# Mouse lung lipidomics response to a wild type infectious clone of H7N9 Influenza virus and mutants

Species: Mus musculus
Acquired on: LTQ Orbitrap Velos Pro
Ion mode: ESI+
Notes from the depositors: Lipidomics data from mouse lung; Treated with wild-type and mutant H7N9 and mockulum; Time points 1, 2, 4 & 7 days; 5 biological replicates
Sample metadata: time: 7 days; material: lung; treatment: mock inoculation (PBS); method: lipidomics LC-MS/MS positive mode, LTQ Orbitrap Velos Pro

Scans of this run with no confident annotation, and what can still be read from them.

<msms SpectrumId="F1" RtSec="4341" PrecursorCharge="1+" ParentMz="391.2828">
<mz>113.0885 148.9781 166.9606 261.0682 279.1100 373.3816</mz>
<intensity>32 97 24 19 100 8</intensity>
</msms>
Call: Tentative composition C24H39O4+. A better scan would help confirm this. Much of the strong signal is not assigned to this ion.

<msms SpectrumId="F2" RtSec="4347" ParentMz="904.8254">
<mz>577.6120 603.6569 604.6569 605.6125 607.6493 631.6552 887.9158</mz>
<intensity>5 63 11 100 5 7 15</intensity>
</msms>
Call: Tentative composition C57H110NO6+.

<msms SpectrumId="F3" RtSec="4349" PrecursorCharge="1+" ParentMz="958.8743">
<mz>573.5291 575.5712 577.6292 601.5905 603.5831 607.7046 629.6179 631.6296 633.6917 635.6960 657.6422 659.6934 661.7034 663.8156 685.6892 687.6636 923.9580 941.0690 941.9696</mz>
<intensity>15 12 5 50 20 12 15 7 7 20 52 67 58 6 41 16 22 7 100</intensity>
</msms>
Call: Tentative composition C61H116NO6+.

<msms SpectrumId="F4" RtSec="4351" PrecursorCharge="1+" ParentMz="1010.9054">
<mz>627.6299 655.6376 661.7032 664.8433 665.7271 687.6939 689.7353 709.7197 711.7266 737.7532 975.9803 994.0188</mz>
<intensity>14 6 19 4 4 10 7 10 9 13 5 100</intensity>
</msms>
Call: Tentative composition C65H120NO6+. Much of the strong signal is not assigned to this ion.

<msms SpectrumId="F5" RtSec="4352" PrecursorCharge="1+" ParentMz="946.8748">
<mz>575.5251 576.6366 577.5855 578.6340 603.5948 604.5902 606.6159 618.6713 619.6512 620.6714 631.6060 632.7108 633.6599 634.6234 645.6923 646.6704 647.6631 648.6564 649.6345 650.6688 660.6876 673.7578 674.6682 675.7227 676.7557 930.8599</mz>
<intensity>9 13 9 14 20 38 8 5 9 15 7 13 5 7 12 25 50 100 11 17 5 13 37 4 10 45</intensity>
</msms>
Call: Tentative composition C60H116NO6+.

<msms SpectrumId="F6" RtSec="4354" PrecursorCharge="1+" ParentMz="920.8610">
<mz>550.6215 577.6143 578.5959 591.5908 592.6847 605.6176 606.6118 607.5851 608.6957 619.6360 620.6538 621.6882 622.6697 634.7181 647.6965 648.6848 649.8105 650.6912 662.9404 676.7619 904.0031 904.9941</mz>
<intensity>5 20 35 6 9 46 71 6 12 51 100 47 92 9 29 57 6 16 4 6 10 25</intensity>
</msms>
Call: Tentative composition C58H114NO6+.

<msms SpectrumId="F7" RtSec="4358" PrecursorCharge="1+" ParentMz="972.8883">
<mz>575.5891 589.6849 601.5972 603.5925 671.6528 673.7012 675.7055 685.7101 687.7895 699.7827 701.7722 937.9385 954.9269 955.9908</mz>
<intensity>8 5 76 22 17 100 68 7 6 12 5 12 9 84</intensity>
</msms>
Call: Tentative composition C62H118NO6+.

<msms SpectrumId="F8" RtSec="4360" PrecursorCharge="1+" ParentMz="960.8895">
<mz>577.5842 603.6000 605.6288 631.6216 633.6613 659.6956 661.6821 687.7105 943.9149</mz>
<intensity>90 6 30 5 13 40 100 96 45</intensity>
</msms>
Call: Tentative composition C61H118NO6+. A better scan would help confirm this.

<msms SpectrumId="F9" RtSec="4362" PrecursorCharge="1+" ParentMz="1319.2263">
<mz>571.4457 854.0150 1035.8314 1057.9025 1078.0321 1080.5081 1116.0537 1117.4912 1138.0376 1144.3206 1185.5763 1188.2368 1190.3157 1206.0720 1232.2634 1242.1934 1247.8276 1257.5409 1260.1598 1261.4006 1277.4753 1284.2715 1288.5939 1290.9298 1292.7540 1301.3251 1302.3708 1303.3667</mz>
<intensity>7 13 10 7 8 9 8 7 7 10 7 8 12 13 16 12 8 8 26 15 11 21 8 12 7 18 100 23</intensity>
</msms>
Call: Tentative composition C90H160NO4+. This ion alone may not settle the call.

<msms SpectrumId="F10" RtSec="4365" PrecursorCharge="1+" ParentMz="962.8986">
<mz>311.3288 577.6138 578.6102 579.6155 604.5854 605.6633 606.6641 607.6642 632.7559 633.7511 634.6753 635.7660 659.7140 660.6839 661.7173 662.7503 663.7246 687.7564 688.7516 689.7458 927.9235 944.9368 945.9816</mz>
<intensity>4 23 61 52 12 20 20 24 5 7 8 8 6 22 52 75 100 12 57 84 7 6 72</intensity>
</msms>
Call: Tentative composition C61H118NO6+. The selected precursor is its M+2 isotope peak.

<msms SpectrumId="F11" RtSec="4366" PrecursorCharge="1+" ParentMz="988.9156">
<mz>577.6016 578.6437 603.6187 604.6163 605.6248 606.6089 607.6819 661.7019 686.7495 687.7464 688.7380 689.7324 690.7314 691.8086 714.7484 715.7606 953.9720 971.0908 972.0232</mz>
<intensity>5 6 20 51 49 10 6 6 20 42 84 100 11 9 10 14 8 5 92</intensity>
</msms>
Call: Tentative composition C63H120NO6+. The selected precursor is its M+2 isotope peak.

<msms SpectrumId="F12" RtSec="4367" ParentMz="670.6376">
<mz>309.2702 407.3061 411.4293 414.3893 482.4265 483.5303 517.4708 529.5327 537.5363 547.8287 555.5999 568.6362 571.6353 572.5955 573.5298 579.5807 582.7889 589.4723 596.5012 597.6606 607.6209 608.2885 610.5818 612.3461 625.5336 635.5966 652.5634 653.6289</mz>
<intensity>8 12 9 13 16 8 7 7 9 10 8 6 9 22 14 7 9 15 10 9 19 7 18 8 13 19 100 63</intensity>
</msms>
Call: Likely inorganic or metal-containing ion.

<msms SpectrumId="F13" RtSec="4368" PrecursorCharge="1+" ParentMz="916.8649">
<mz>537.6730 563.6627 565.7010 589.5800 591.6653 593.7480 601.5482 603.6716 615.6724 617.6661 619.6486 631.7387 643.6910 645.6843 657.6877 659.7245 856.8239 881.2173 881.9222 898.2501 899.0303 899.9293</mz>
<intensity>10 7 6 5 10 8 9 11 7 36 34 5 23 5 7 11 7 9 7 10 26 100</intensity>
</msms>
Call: Tentative composition C59H114NO5+. A better scan would help confirm this.

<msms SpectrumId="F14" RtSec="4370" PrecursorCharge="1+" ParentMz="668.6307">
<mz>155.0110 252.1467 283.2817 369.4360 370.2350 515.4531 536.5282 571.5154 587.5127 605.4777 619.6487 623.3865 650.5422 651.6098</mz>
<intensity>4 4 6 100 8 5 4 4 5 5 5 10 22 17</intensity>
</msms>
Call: Ion formula C45H82NO2+; adduct and structure open. A better scan would help confirm this.

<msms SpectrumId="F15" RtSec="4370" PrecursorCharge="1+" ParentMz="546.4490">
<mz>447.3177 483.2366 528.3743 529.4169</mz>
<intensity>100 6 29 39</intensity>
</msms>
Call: Tentative composition C34H60NO4+. Much of the strong signal is not assigned to this ion.

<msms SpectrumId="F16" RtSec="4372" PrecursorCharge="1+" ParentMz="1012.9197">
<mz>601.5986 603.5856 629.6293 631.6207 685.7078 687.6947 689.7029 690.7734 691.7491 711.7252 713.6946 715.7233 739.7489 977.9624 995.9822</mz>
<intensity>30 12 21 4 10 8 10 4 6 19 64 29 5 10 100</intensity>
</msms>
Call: Tentative composition C65H122NO6+. A better scan would help confirm this.

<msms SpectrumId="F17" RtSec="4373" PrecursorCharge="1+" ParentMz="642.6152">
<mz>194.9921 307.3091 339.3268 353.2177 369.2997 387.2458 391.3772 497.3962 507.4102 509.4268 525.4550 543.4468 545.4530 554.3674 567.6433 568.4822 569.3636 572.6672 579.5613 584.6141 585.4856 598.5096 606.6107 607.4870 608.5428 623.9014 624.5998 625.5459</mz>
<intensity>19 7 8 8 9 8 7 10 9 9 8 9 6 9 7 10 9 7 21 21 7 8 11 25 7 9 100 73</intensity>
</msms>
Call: Ion formula C43H80NO2+; adduct and structure open. A better scan would help confirm this.

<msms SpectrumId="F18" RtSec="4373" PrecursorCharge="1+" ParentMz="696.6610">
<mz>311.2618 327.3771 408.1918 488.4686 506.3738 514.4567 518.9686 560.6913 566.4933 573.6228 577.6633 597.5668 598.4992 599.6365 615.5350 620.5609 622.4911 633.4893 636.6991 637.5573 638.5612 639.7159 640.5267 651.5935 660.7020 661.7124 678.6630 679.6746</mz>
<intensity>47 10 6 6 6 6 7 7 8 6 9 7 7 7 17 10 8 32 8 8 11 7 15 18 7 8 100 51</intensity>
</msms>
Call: Tentative composition C47H86NO2+.

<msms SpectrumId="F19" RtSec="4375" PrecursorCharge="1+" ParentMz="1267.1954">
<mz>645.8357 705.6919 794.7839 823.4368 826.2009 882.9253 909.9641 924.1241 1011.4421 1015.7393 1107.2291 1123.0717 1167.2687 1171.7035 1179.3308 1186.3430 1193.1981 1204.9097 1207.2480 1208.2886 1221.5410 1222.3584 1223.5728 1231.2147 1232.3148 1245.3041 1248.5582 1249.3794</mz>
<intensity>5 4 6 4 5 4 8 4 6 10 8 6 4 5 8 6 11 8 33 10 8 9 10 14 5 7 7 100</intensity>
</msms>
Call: Tentative composition C86H156NO4+. This ion alone may not settle the call.
